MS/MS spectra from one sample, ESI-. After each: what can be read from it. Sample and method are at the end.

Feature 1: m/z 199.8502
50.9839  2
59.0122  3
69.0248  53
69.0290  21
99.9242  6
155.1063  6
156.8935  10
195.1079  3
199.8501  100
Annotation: Reads as inorganic or metal-containing ion. This scan alone may not settle the call. Estimated probability 0.78. tR 19.2 min. Collision energy 21.5.

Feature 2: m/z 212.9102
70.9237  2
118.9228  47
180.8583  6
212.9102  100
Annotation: Reads as inorganic or metal-containing ion. Estimated probability 0.80. tR 19.2 min. Collision energy 21.5.

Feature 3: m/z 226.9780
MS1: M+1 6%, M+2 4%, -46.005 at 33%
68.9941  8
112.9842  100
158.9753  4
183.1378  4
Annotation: Reads as inorganic or metal-containing ion. This scan alone may not settle the call. Estimated probability 0.78. tR 19.2 min. Collision energy 21.5.

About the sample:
Sample origin: Solanum lycopersicum
Acquired on: Thermo Q Exactive Plus Orbitrap
Material: roots
Strain: Moneymaker
Method: C30 reversed phase, negative mode
Extract: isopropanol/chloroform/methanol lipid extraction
Treatment: hypoxia (48 h waterlogging)
Run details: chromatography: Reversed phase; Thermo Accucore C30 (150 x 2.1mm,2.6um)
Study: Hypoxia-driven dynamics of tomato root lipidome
